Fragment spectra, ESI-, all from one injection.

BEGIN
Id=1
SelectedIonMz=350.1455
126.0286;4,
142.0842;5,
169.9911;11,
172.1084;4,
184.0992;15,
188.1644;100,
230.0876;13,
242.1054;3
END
Tentative composition C14H24NO9-. A better scan would help confirm this. Retention time: 1667 s. CE 35.

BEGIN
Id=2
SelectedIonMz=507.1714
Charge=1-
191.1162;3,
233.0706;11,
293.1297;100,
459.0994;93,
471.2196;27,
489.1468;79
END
The ion is C21H31O14-. A better scan would help confirm this. Some main peaks are unassigned, so the spectrum may be mixed. Retention time: 1668 s. CE 35.

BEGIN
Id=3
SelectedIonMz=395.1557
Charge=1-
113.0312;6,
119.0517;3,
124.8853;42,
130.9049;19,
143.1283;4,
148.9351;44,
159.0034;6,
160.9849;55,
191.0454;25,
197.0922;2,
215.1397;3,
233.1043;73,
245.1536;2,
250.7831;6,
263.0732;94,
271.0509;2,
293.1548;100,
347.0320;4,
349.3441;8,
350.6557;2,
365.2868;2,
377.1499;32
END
Tentative composition C16H27O11-. Some main peaks are unassigned, so the spectrum may be mixed. Retention time: 1670 s. CE 35.

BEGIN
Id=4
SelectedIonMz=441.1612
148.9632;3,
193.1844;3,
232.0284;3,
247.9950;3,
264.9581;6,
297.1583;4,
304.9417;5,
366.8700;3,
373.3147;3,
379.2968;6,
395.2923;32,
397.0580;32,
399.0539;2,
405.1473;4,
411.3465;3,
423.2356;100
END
Tentative composition C17H29O13-. A better scan would help confirm this. Some main peaks are unassigned, so the spectrum may be mixed. Retention time: 1671 s. CE 35.

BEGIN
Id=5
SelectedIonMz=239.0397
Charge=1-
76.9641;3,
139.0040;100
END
Ranked ion formulas (unconfirmed): C7H11O9- (score 0.46, explains 65%). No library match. Retention time: 1671 s. CE 35.

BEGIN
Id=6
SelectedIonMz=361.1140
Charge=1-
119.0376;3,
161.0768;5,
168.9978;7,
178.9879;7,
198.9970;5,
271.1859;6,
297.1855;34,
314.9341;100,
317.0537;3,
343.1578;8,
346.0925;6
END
Tentative composition C15H21O10-. A better scan would help confirm this. Some main peaks are unassigned, so the spectrum may be mixed. Retention time: 1686 s. CE 35.

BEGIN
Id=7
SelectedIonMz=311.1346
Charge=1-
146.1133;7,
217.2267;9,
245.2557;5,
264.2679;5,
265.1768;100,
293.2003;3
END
Tentative composition C12H23O9-. A better scan would help confirm this. Some main peaks are unassigned, so the spectrum may be mixed. Retention time: 1703 s. CE 35.

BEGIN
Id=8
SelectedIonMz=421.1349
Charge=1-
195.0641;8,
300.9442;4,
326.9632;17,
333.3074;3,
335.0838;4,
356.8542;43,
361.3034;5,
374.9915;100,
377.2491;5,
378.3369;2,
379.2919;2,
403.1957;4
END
Tentative composition C17H25O12-. This ion alone may not settle the call. Some main peaks are unassigned, so the spectrum may be mixed. Retention time: 1704 s. CE 35.

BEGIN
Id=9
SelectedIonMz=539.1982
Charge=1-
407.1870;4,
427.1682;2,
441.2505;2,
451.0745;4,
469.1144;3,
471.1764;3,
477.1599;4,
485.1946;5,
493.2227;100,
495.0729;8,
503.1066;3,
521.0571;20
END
Ranked ion formulas (unconfirmed): C30H30F3N2O2S- (score 0.23, explains 45%). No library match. Retention time: 1714 s. CE 35.

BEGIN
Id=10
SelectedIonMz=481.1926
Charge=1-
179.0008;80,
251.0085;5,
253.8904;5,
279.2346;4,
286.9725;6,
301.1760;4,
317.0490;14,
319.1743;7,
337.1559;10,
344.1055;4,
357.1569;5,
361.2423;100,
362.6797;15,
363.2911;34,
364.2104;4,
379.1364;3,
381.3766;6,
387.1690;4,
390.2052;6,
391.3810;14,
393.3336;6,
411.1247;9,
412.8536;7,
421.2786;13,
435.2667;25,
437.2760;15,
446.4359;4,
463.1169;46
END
Tentative composition C20H33O13-. A better scan would help confirm this. Some main peaks are unassigned, so the spectrum may be mixed. Retention time: 1721 s. CE 35.

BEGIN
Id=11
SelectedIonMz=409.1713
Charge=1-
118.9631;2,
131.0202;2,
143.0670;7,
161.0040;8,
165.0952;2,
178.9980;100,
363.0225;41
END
Tentative composition C17H29O11-. A better scan would help confirm this. Retention time: 1724 s. CE 35.

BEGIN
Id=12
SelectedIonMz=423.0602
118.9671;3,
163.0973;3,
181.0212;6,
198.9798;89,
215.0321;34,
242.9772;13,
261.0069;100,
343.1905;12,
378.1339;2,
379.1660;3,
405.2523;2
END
The ion is C15H19O12S-. A better scan would help confirm this. Some main peaks are unassigned, so the spectrum may be mixed. Retention time: 1732 s. CE 35.

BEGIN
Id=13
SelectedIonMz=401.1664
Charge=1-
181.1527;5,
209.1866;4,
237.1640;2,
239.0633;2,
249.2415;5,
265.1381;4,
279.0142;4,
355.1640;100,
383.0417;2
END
Ranked ion formulas (unconfirmed): C16H25N4O8- (score 0.08, explains 37%). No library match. Retention time: 1734 s. CE 35.

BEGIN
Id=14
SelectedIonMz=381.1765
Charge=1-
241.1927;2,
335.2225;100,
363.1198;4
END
Tentative composition C16H29O10-. A better scan would help confirm this. Some main peaks are unassigned, so the spectrum may be mixed. Retention time: 1742 s. CE 35.

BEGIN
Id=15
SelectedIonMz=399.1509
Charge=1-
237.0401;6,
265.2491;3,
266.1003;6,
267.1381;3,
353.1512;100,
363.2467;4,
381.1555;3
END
Tentative composition C15H27O12-. Retention time: 1743 s. CE 35.

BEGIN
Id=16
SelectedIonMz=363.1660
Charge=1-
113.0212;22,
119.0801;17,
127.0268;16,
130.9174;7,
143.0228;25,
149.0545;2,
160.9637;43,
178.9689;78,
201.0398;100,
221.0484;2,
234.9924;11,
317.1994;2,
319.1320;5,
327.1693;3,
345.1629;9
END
The ion is C16H27O9-. A better scan would help confirm this. Some main peaks are unassigned, so the spectrum may be mixed. Retention time: 1744 s. CE 35.

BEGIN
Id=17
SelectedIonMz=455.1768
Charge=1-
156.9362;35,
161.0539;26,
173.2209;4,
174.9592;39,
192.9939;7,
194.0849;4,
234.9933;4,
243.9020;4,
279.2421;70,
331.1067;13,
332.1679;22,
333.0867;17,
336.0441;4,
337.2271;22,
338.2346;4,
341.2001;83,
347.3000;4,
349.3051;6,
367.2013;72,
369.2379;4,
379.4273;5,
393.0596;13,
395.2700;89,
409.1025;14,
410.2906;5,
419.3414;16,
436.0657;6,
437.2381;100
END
Tentative composition C18H31O13-. A better scan would help confirm this. Some main peaks are unassigned, so the spectrum may be mixed. Retention time: 1755 s. CE 35.

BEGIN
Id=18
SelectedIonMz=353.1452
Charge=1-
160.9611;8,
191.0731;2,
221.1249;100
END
The ion is C14H25O10-. A better scan would help confirm this. Retention time: 1758 s. CE 35.

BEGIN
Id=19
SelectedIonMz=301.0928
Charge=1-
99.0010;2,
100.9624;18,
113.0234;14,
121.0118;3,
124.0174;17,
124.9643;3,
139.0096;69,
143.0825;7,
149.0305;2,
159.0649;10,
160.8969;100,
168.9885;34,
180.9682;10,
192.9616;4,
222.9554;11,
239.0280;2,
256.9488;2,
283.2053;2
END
The ion is C13H17O8-. A better scan would help confirm this. Some main peaks are unassigned, so the spectrum may be mixed. Retention time: 1760 s. CE 35.

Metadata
Listed for the study as a whole: Petroselinum crispum, blank sample
Acquired on: LTQ-FT (Thermo Fisher Scientific)
Sample: cultivar: Paramount; organism: Petroselinum crispum; tissue: shoot
Data set: LC-MS analysis of parsley
